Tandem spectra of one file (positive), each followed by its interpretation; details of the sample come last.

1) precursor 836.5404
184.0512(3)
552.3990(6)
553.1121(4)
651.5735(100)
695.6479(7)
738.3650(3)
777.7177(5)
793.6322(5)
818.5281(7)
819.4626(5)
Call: Ion formula probably C46H79NO10P+. This scan alone may not settle the call. tR 77.3 min.

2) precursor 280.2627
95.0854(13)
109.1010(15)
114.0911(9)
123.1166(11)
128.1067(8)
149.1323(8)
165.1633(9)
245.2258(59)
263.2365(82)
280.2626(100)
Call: C18H34NO+; most likely C18H33NO as [M+H]+. No structure assigned. Likely class: Fatty Acyls. tR 77.2 min.

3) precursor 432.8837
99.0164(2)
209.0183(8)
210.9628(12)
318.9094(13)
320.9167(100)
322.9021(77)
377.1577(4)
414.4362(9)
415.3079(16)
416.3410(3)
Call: Likely inorganic or metal-containing ion. tR 77.3 min.

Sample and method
Species: Mus musculus
MS platform: LTQ Orbitrap Velos
Preparation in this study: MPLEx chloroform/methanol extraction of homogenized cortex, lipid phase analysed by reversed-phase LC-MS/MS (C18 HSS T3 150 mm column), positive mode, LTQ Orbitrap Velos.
Run details: strain: C57BL/6J; material: brain cortex; treatment: wild-type West Nile virus; time: 2 days; extract: MPLEx chloroform/methanol, lipid phase; method: LC-MS/MS lipidomics, positive mode, C18 150 mm
Dataset: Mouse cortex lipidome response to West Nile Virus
